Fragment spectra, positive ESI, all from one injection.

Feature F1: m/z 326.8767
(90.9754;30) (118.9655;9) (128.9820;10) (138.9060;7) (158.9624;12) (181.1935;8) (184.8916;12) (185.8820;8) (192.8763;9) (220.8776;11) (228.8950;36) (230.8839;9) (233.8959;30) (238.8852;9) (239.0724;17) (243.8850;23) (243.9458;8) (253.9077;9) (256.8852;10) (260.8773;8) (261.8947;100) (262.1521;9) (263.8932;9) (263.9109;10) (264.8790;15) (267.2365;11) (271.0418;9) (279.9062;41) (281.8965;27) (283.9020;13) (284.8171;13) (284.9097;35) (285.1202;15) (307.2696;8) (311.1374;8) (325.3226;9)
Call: Likely inorganic or metal-containing ion. Estimated probability 0.65. Elutes at 760 s.

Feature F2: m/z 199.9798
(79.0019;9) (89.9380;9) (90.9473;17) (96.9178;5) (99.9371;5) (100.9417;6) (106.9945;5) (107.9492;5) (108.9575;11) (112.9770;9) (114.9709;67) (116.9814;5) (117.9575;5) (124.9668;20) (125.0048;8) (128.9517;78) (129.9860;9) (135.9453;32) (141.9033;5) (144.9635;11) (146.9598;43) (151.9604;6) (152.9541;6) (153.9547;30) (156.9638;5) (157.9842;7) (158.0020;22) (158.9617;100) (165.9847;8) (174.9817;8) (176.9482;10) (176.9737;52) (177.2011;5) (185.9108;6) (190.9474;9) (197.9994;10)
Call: Likely inorganic or metal-containing ion. Estimated probability 0.80. Elutes at 900 s.

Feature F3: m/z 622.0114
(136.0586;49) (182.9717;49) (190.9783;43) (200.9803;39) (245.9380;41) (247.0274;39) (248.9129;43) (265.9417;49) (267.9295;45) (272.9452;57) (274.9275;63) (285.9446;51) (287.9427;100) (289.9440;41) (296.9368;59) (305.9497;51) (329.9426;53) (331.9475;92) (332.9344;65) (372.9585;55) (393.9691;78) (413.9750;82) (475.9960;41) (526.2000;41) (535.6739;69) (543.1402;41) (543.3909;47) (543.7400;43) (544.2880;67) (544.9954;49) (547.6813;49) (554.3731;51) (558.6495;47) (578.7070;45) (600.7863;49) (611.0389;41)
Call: Likely inorganic or metal-containing ion. Estimated probability 0.65. Elutes at 898 s.

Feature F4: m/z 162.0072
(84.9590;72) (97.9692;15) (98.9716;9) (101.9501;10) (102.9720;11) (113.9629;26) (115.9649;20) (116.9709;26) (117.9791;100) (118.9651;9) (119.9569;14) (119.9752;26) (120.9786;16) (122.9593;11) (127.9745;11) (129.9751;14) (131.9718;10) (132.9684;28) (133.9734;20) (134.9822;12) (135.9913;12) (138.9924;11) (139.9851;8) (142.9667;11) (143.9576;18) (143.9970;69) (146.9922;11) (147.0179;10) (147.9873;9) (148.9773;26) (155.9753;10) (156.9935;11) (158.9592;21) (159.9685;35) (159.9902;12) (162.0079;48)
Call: Likely inorganic or metal-containing ion. Estimated probability 0.65. Elutes at 885 s.

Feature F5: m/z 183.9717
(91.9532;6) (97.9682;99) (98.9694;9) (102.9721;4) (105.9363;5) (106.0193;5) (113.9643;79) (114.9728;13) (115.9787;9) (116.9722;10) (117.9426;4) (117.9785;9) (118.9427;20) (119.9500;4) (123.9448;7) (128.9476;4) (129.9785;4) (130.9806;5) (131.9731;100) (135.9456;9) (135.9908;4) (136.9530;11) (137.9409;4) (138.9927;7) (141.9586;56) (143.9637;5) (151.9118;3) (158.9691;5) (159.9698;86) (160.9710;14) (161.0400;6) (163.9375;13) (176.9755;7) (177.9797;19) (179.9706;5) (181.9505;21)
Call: Likely inorganic or metal-containing ion. Estimated probability 0.80. Elutes at 900 s.

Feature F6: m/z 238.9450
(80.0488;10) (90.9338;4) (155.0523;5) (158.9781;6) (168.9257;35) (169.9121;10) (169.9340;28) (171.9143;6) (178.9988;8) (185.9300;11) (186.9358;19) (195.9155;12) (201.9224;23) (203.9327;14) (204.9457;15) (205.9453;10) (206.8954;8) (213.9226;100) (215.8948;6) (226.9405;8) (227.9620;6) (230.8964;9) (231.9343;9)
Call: Likely inorganic or metal-containing ion. Estimated probability 0.65. Elutes at 898 s.

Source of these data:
Species: Citrus sinensis
Instrument: maXis 4G
Preparation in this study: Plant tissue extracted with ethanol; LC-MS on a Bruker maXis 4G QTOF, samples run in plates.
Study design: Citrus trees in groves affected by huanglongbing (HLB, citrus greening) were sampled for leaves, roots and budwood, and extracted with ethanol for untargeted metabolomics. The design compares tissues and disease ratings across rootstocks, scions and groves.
This injection: hlb disease rating: 1.5; genotype: rootstock: Sour Orange; health: Survivor; strain: Parson Brown; material: Leaf
Project: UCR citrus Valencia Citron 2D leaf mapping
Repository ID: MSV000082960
